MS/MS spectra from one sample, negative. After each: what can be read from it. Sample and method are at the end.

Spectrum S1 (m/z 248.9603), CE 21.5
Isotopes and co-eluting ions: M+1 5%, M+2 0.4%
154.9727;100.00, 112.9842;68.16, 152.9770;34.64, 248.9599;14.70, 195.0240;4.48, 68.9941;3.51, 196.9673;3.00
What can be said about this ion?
Likely inorganic or metal-containing ion. RT = 37.3 min

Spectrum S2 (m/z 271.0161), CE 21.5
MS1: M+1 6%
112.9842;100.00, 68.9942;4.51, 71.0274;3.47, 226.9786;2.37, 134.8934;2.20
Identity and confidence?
Likely inorganic or metal-containing ion. RT = 37.4 min

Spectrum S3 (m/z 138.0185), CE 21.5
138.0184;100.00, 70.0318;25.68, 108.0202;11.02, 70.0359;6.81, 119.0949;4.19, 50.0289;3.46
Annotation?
Likely inorganic or metal-containing ion. This scan alone may not settle the call. RT = 37.3 min

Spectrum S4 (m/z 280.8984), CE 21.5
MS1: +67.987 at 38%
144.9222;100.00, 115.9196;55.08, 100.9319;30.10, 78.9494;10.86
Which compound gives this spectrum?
Likely inorganic or metal-containing ion. RT = 37.3 min

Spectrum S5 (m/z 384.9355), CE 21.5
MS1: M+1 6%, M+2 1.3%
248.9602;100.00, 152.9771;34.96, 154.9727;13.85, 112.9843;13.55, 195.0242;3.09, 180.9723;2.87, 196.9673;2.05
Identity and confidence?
Likely inorganic or metal-containing ion. RT = 37.4 min

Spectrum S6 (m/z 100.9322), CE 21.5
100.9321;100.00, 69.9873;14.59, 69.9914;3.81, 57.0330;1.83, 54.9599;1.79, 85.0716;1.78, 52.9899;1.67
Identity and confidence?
Likely inorganic or metal-containing ion. This scan alone may not settle the call. RT = 37.4 min

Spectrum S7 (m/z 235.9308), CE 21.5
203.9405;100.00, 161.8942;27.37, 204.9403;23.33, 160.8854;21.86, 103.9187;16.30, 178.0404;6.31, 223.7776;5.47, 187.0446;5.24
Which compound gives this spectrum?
Likely inorganic or metal-containing ion. The spectrum may be mixed. RT = 37.3 min

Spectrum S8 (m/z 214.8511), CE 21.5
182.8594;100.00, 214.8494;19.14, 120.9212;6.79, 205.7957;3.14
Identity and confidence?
Likely inorganic or metal-containing ion. This scan alone may not settle the call. The spectrum may be mixed. RT = 37.4 min

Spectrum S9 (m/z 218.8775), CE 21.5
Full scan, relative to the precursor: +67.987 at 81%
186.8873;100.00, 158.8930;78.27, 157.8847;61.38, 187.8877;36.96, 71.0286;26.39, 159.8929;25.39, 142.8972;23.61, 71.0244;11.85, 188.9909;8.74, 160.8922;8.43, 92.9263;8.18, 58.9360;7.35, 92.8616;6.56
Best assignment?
Likely inorganic or metal-containing ion. RT = 37.3 min

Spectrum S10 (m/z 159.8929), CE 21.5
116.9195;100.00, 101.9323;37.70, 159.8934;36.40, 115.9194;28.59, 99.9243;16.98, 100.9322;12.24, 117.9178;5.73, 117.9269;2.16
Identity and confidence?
Likely inorganic or metal-containing ion. The spectrum may be mixed. RT = 37.4 min

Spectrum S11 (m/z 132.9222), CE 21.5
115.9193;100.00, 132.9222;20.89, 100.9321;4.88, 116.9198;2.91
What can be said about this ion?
Likely inorganic or metal-containing ion. This scan alone may not settle the call. RT = 37.3 min

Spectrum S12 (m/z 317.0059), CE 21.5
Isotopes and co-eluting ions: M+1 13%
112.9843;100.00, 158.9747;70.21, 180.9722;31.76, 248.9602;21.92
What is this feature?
Likely inorganic or metal-containing ion. RT = 37.3 min

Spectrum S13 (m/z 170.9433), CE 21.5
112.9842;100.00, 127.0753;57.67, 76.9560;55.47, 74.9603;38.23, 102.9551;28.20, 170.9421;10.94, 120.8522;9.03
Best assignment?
Likely inorganic or metal-containing ion. The spectrum may be mixed. RT = 37.3 min

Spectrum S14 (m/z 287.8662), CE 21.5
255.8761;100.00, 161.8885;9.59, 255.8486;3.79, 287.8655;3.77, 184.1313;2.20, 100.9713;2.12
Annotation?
Likely inorganic or metal-containing ion. This scan alone may not settle the call. RT = 37.3 min

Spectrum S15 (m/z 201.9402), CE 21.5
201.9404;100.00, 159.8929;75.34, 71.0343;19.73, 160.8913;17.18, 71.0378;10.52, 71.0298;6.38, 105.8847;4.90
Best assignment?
Likely inorganic or metal-containing ion. RT = 37.3 min

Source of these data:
Species: Solanum lycopersicum
Instrument: Thermo Q Exactive Plus Orbitrap
Study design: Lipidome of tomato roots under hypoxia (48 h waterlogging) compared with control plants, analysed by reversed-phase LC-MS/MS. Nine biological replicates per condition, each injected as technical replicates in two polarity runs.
Run details: treatment: control (no waterlogging); strain: Moneymaker; extract: isopropanol/chloroform/methanol lipid extraction; method: C30 reversed phase, negative mode; material: roots
Data set: Hypoxia-driven dynamics of tomato root lipidome
